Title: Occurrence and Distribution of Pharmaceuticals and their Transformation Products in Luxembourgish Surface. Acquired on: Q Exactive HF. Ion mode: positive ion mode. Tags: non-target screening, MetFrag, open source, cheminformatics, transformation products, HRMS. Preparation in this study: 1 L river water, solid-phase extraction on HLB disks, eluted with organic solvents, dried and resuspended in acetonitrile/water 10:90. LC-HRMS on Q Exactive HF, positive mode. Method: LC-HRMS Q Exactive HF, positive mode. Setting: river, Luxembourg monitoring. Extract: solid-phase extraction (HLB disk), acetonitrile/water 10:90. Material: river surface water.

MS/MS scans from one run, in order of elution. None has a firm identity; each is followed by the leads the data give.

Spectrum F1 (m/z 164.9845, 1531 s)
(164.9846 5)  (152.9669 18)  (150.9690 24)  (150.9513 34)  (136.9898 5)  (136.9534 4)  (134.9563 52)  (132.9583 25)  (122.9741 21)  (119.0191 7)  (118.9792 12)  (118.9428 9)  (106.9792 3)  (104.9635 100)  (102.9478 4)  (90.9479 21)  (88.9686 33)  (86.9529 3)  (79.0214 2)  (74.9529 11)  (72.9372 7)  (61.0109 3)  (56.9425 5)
Reads as inorganic or metal-containing ion.

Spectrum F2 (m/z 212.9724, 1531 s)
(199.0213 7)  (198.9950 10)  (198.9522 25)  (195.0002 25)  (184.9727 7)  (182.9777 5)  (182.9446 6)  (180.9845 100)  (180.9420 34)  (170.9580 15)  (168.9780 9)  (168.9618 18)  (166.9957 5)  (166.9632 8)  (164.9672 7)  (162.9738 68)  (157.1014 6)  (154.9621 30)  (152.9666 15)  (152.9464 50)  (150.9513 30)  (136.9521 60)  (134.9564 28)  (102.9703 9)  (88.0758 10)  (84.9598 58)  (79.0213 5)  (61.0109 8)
Reads as inorganic or metal-containing ion.

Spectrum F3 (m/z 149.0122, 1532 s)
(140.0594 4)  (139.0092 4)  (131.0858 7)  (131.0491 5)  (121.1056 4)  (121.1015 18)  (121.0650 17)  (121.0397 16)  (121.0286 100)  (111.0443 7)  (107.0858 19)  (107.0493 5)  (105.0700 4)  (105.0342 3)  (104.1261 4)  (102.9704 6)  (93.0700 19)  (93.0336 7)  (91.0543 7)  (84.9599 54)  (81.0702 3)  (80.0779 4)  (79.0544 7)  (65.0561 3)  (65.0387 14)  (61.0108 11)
Reads as inorganic or metal-containing ion. A better scan would help confirm this.

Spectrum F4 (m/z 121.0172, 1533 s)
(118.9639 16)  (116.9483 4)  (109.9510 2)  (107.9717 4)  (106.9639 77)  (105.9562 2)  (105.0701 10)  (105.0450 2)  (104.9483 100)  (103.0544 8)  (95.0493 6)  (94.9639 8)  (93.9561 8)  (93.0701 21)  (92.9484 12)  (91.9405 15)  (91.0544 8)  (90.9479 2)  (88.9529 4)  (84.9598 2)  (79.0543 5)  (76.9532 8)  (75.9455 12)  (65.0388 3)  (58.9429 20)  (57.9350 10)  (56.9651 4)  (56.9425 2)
Reads as inorganic or metal-containing ion.

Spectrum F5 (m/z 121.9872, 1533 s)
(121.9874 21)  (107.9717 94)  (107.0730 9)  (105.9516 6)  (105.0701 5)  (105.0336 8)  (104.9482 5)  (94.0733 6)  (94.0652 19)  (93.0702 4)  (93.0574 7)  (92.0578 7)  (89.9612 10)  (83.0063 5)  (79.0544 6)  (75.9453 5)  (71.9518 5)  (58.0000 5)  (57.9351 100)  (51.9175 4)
Reads as inorganic or metal-containing ion.

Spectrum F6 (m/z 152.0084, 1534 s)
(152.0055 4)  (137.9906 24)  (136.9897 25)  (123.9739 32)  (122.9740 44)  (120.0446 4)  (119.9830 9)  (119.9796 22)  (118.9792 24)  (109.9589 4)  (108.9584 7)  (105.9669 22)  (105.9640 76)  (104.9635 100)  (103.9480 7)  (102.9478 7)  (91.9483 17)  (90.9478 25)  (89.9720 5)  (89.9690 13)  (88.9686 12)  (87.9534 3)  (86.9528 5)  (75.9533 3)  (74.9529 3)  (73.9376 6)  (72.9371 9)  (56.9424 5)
Reads as inorganic or metal-containing ion.

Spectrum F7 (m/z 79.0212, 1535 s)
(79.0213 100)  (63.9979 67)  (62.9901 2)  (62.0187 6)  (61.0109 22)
Dimethyl sulfoxide, C[S+](C)[O-]; C2H6OS, [M+H]+. No standard was run.
Candidates for C2H6OS [M+H]+, with the chance of each: Dimethyl sulfoxide, C[S+](C)[O-] 90%; none of these 10%
Assigned peaks: 61.0109 C2H5S+; 79.0213 precursor

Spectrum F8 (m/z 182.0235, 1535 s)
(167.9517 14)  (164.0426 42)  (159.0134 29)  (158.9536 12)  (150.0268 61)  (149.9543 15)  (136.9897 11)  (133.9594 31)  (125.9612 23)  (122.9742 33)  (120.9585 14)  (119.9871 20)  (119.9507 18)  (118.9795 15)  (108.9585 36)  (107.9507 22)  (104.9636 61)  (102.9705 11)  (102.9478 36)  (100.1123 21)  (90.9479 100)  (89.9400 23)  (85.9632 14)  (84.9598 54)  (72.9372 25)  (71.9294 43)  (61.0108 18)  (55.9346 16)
Reads as inorganic or metal-containing ion.

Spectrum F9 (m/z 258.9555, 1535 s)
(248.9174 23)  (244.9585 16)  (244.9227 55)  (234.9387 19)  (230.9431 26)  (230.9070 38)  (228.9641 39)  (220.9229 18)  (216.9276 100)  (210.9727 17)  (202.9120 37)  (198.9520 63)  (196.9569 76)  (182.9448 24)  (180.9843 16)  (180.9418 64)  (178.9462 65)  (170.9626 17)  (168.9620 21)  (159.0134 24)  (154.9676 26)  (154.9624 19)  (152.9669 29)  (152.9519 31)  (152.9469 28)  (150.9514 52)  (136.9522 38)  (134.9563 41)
Reads as inorganic or metal-containing ion.

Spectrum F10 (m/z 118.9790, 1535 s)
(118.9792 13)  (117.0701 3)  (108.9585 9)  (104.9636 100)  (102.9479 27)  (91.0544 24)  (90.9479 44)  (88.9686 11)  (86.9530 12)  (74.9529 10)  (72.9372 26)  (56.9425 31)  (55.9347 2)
Reads as inorganic or metal-containing ion.

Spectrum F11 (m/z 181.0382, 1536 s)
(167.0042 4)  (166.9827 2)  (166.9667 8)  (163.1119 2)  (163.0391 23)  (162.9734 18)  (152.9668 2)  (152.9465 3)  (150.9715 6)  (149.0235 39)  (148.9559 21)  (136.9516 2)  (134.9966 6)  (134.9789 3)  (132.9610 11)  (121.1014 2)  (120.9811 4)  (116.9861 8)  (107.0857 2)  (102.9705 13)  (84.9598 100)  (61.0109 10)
Probably not a sample metabolite as such: calcium adduct ion, CaC4H13O5+.

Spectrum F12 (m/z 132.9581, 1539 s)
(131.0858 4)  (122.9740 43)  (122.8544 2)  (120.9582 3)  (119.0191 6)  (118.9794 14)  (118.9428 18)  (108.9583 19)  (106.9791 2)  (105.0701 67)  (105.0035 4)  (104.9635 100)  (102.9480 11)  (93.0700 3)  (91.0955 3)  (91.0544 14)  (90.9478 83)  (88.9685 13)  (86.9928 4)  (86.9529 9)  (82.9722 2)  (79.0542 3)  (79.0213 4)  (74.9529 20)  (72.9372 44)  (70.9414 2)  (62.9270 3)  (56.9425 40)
Reads as inorganic or metal-containing ion.

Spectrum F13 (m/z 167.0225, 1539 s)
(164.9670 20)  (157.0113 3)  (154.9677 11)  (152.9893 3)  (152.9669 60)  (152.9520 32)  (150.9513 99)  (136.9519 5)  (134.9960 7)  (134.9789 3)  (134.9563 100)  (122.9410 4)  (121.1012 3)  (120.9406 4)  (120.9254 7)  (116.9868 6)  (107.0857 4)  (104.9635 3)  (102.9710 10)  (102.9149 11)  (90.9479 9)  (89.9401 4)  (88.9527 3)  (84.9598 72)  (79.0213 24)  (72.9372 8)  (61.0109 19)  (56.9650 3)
Reads as inorganic or metal-containing ion.

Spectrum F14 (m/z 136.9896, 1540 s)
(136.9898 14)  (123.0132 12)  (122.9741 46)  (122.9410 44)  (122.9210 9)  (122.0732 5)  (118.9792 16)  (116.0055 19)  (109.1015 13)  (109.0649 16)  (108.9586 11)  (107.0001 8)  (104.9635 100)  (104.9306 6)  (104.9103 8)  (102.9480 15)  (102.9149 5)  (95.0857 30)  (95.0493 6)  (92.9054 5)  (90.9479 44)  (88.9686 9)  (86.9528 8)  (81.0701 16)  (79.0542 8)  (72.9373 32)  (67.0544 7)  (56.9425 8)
Reads as inorganic or metal-containing ion.

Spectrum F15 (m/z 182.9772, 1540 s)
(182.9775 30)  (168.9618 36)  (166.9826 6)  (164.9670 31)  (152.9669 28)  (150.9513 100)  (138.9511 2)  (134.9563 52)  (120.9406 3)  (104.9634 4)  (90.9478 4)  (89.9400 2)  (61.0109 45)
Reads as inorganic or metal-containing ion.
